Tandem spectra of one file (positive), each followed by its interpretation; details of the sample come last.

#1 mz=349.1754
strong (>30%): 349.1756 [C18H25N2O5+ precursor]
medium (5-30%): 249.1234 [C13H17N2O3+ (C5H8O2 lost)] 170.0812 [C8H12NO3+ (C10H13NO2 lost)] 182.0815 [C9H12NO3+ (C9H13NO2 lost)] 290.1495 70.0654 [C4H8N+] 101.0598 [C5H9O2+]
weak (<5%): 55.0547 [C4H7+] 149.0711 [C8H9N2O+] 120.0810 [C8H10N+]
ID: Tentative composition C18H25N2O5+. Eluted at 2.4 min.

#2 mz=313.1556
strong (>30%): 313.1542 [C18H21N2O3+ precursor]
medium (5-30%): 166.0864 [C9H12NO2+ (C9H9NO lost)] 267.1492 [C17H19N2O+ (CH2O2 lost)] 70.0654 [C4H8N+] 154.1227 [C9H16NO+ (C9H5NO2 lost)] 121.0885 [C8H11N+•] 124.0761 [C7H10NO+ (C11H11NO2 lost)] 223.1443 120.0808 [C8H10N+ (C10H11NO3 lost)] 241.1547
ID: Likely formula C18H20N2O3 ([M+H]+, ion C18H21N2O3+). Likely class: Carboxylic acids and derivatives. A better scan would help confirm this. Eluted at 2.4 min.
Chance of each structure for C18H20N2O3 [M+H]+: Phe-Phe, NC(Cc1ccccc1)C(=O)NC(Cc1ccccc1)C(=O)O (38%); none of these (62%)

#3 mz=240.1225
strong (>30%): 144.0810 [C10H10N+ (C2H8O4 lost)]
medium (5-30%): 145.0844 240.1229 [C12H18NO4+ precursor] 222.1125 [C12H16NO3+ (H2O lost)] 196.0973 [C10H14NO3+ (C2H4O lost)]
weak (<5%): 180.0657 [C9H10NO3+ (C3H8O lost)] 195.1499 180.1021 126.0552 195.1133
ID: Likely formula C12H17NO4 ([M+H]+, ion C12H18NO4+). Eluted at 2.4 min.

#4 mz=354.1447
strong (>30%): 98.0965 [C6H12N+] 150.0552 [C8H8NO2+] 152.0707 [C8H10NO2+] 325.1869
medium (5-30%): 281.1287 [C17H17N2O2+ (C2H3NO2 lost)] 130.0654 [C9H8N+] 211.1808 181.1701 72.0811 [C4H10N+] 225.0871 [C10H13N2O4+ (C9H7N lost)]
ID: Tentative composition C19H20N3O4+. Eluted at 2.5 min.
Chance of each structure for C19H19N3O4 [M+H]+: Cc1ncc(CO)c(C2NC(C(=O)O)Cc3c2[nH]c2ccccc32)c1O (44%); none of these (56%)

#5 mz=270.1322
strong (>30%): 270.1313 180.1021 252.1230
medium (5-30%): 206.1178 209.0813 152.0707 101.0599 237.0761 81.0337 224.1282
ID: Tentative composition C11H21NNaO5+. This ion alone may not settle the call. Eluted at 2.5 min.

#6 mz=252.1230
strong (>30%): 234.0760 252.1224 [C13H18NO4+ precursor] 136.0761 [C8H10NO+ (C5H8O3 lost)]
medium (5-30%): 152.0708 [C8H10NO2+ (C5H8O2 lost)] 193.0977 206.1178 [C12H16NO2+ (CH2O2 lost)] 182.0816 [C9H12NO3+ (C4H6O lost)] 234.1126 [C13H16NO3+ (H2O lost)] 235.0797 101.0598 [C5H9O2+ (C8H9NO2 lost)]
ID: Likely formula C13H17NO4 ([M+H]+, ion C13H18NO4+). Eluted at 2.5 min.
Chance of each structure for C13H17NO4 [M+H]+: CC(C)C(=O)NC(Cc1ccc(O)cc1)C(=O)O (6%); Tyr-C4:0, CCCC(=O)NC(Cc1ccc(O)cc1)C(=O)O (5%); none of these (89%)

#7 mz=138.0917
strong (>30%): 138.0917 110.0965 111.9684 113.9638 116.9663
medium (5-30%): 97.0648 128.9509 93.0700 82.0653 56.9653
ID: Tentative composition C8H12NO+. A better scan would help confirm this. Eluted at 2.5 min.

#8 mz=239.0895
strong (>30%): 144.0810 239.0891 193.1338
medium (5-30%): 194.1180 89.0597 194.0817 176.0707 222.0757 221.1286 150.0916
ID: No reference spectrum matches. Formula: undetermined. By mass alone: 144.0810 C10H10N+, 89.0597 C4H9O2+. Eluted at 2.6 min.

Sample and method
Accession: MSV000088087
